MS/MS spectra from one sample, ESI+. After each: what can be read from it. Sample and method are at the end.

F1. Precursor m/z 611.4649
319.223 22
320.230 5
321.237 11 C18H34NaO3+
327.194 6
329.208 100
330.213 16
331.221 24 C19H32NaO3+
333.238 19 C19H34NaO3+
609.454 8
611.465 39 precursor
Annotation?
C37H64NaO5+; most likely C37H64O5 as [M+Na]+. No structure assigned. This scan alone may not settle the call. Estimated probability 0.77. RT 9.4 min.

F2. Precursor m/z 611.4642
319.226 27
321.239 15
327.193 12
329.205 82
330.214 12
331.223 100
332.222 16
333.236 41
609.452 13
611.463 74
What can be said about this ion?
Ion formula probably C39H63O5+. This scan alone may not settle the call. RT 9.5 min.

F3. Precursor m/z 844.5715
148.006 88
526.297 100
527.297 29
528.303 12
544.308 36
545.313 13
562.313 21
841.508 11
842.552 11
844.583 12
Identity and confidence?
Ion formula probably C47H84NNaO8P+. RT 9.0 min.

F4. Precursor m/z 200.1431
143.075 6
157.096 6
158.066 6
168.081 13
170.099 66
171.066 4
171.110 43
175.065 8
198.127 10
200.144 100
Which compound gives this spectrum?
Ion formula C14H18N+; adduct and structure open. This scan alone may not settle the call. Some main peaks are unassigned, so the spectrum may be mixed. RT 9.3 min.

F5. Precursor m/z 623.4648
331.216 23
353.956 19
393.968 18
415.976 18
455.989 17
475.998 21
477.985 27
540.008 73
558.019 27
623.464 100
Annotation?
Ion formula probably C38H64NaO5+. Another ion of the same compound would help confirm this. RT 9.4 min.

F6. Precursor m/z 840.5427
148.007 72
526.295 100 C27H45NO7P+
527.303 33
528.302 23
544.305 69
545.312 10
562.315 28
584.296 13
715.520 13
840.541 39 precursor
Annotation?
Ion formula probably C47H80NNaO8P+. RT 9.3 min.

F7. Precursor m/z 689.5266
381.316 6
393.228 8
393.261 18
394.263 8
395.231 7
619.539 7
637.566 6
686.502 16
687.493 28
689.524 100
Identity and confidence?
Ion formula C40H74NaO7+; adduct and structure open. This scan alone may not settle the call. RT 9.2 min.

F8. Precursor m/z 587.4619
293.209 50
294.207 8
305.210 9
321.237 41 C18H34NaO3+
329.205 8
331.223 100 C19H32NaO3+
332.228 20
333.233 19
585.438 13
587.463 41 precursor
Best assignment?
Ion formula probably C35H64NaO5+. RT 9.2 min.

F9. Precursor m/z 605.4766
209.116 38 C12H17O3+
249.147 30 C15H21O3+
329.204 11
346.203 8
347.220 66 C21H31O4+
348.233 12
349.234 100 C21H33O4+
350.239 25
602.444 19
603.450 52
Identity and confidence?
Ion formula probably C37H65O6+. This scan alone may not settle the call. Estimated probability 0.75. RT 9.0 min.

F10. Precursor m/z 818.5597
148.006 100
504.311 14 C25H47NO7P+
526.291 92
527.289 32
528.297 26
544.307 49 C27H47NO8P+
545.310 16
562.322 11 C29H50NNaO6P+
568.307 10
737.557 10
Annotation?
Ion formula probably C45H82NNaO8P+. RT 9.4 min.

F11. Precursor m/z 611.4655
319.222 51 C18H32NaO3+
321.231 10
329.208 100
330.207 18
331.224 75
332.224 9
333.239 74
357.231 9
609.453 10
611.467 50 precursor
Identity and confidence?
Ion formula probably C37H64NaO5+. RT 9.4 min.

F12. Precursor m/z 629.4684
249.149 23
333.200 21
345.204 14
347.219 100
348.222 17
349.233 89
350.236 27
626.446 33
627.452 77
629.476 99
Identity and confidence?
Ion formula probably C39H63O6+. What was isolated is the M+2 isotope of that ion. Estimated probability 0.59. RT 8.6 min.

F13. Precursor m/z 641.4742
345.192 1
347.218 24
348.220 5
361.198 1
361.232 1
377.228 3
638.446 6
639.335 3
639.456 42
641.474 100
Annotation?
Ion formula probably C40H65O6+. This scan alone may not settle the call. RT 8.9 min.

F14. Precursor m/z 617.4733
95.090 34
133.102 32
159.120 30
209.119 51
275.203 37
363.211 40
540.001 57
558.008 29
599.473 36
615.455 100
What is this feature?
Ion formula probably C36H66NaO6+. This scan alone may not settle the call. RT 8.8 min.

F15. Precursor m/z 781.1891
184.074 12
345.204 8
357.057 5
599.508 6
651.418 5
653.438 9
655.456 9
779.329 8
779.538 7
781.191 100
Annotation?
Reads as siloxane background ion. This scan alone may not settle the call. Estimated probability 0.93. RT 8.9 min.

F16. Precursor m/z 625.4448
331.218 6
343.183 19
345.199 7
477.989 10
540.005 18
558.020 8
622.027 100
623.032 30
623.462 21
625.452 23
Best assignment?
Ion formula probably C39H61O6+. This spectrum alone may not be enough to confirm it. Some main peaks are unassigned, so the spectrum may be mixed. RT 9.3 min.

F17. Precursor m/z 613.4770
317.216 23
319.225 88
320.227 27
329.208 35
331.223 46
333.238 100 C19H34NaO3+
334.239 18
610.444 20
611.465 65
613.474 53 precursor
Best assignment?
Ion formula probably C37H66NaO5+. Estimated probability 0.73. RT 9.1 min.

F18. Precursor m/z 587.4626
293.208 61
305.212 13 C19H29O3+
321.244 30 C20H33O3+
329.212 8
331.221 100 C19H32NaO3+
332.229 17
333.233 13
584.447 8
585.436 11
587.457 48 precursor
Annotation?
Ion formula probably C35H64NaO5+. RT 9.2 min.

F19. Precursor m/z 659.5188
209.119 7 C12H17O3+
249.149 4 C15H21O3+
277.177 32
278.178 7
333.238 5 C19H34NaO3+
375.251 10 C21H36NaO4+
377.263 100 C21H38NaO4+
378.269 24
657.492 12
659.520 42 precursor
Identity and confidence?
Ion formula probably C39H72NaO6+. Estimated probability 0.58. RT 9.6 min.
Candidates for C39H72O6 [M+Na]+, with the chance of each: 0.17 CCCCCCCCC=CCCCCCCCC(=O)OC(O)(OC(=O)CCCCCCCC=CCCCCCCCC)C(C)O; 0.03 CCCCCCCCC=CCCCCCCCC(=O)OC(O)C(C)(O)OC(=O)CCCCCCCC=CCCCCCCCC; 0.80 something else

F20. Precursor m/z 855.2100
355.067 4 C15H15O10+
356.071 6
357.072 4
359.036 4
371.107 3
526.285 3
852.532 4
853.524 3
853.582 4
855.209 100 precursor
Annotation?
Ion formula probably C42H40NaO18+. This scan alone may not settle the call. Estimated probability 0.74. RT 9.3 min.

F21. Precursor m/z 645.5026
333.239 4
347.211 4
349.234 24
350.236 6
351.248 100 C19H36NaO4+
352.252 24
361.235 8 C20H34NaO4+
642.469 4
643.485 29
645.504 86 precursor
Identity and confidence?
Ion formula probably C38H70NaO6+. This scan alone may not settle the call. Estimated probability 0.75. RT 9.3 min.

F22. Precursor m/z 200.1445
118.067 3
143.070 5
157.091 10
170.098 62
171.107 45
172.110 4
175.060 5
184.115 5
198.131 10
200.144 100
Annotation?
Tentative formulas, best first: C11H22NS+ 0.50. Top candidate: [M+H]+ of C11H21NS. Under C11H22NS+: assigned ions: 184.115 C10H18NS+, 170.098 C9H16NS+, 118.067 C5H12NS+. RT 9.5 min.

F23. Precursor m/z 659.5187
209.117 18 C12H17O3+
249.146 43
277.176 14 C15H26NaO3+
317.198 13 C16H29O6+
333.232 23
375.248 100 C21H36NaO4+
376.255 35
377.263 41 C21H38NaO4+
657.504 66
659.522 87 precursor
Identity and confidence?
C39H72NaO6+; most likely C39H72O6 as [M+Na]+. No structure assigned. Class: Glycerolipids. This scan alone may not settle the call. Estimated probability 0.86. RT 9.4 min.

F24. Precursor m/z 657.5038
209.115 17
249.148 28
317.205 13 C18H30NaO3+
363.248 12 C20H36NaO4+
375.250 100
376.248 25
377.262 39 C21H38NaO4+
401.227 23 C22H34NaO5+
655.498 15
657.512 54 precursor
What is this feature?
Ion formula probably C39H70NaO6+. This scan alone may not settle the call. Estimated probability 0.81. RT 9.4 min.

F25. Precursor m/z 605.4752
209.116 72
249.150 18 C15H21O3+
327.195 7
329.207 6
347.216 21 C19H32NaO4+
348.219 8
349.233 100 C19H34NaO4+
350.236 27
603.450 15
605.474 58 precursor
What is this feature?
Ion formula probably C35H66NaO6+. Estimated probability 0.62. RT 8.9 min.

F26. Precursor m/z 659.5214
209.116 42
210.119 10
277.176 27 C15H26NaO3+
363.245 5
375.250 5 C21H36NaO4+
377.162 3
377.264 100
378.268 26
657.483 9
659.517 43 precursor
What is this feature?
Ion formula probably C39H72NaO6+. Estimated probability 0.58. RT 9.6 min.
Candidates for C39H72O6 [M+Na]+, with the chance of each: 0.17 CCCCCCCCC=CCCCCCCCC(=O)OC(O)(OC(=O)CCCCCCCC=CCCCCCCCC)C(C)O; 0.03 CCCCCCCCC=CCCCCCCCC(=O)OC(O)C(C)(O)OC(=O)CCCCCCCC=CCCCCCCCC; 0.80 something else

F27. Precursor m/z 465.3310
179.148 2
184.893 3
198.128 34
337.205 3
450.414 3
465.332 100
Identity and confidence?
Ion formula probably C30H43N2O2+. What was isolated is the M+2 isotope of that ion. Estimated probability 0.61. RT 9.0 min.

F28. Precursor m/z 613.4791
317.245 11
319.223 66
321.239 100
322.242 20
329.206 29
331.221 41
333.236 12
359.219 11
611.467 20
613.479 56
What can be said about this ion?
Ion formula probably C39H65O5+. This scan alone may not settle the call. RT 9.3 min.

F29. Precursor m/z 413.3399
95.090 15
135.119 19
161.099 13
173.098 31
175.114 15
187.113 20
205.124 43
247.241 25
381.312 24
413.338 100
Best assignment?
Ion formula probably C28H45O2+. RT 9.0 min.

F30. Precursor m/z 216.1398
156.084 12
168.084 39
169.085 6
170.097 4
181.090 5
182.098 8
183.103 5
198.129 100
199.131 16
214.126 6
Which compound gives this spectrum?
Losses from the precursor: H2O to 198.129. Tentative formulas, best first: C11H22NOS+ 0.74. Top candidate: [M+H]+ of C11H21NOS. Under C11H22NOS+: main product ions: 198.129 C11H20NS+, 182.098 C10H16NS+, 168.084 C9H14NS+, 156.084 C8H14NS+. RT 8.9 min.

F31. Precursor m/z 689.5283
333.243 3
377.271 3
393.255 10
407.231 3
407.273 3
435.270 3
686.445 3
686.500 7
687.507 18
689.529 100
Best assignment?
Ion formula C40H74NaO7+; adduct and structure open. This scan alone may not settle the call. RT 9.2 min.

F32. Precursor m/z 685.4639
391.242 2 C21H36NaO5+
393.221 2 C20H34NaO6+
469.329 3
651.429 2
653.439 18 C38H62NaO7+ (CH4O lost)
654.441 7
655.446 3
682.452 3
683.454 16
685.465 100 precursor
Identity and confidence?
C39H66NaO8+; most likely C39H66O8 as [M+Na]+. No structure assigned. Estimated probability 0.72. RT 8.8 min.

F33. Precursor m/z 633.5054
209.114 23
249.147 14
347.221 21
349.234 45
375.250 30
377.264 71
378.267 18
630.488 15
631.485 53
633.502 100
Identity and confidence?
Ion formula probably C39H69O6+. This scan alone may not settle the call. RT 9.3 min.

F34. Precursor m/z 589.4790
305.209 16
321.238 7 C18H34NaO3+
330.211 5
331.222 70 C19H32NaO3+
332.225 13
333.239 100 C19H34NaO3+
334.245 22
335.250 5
587.463 35
589.479 52 precursor
What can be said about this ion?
Ion formula probably C35H66NaO5+. Estimated probability 0.65. RT 9.4 min.

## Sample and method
Source given for the study: animalia
MS platform: maXis
Preparation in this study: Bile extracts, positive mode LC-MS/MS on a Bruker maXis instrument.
Material: bile
Method: positive mode LC-MS/MS, maXis
Data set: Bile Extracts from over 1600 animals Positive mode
Keywords: Bile Acids, Animals, Bile Salts
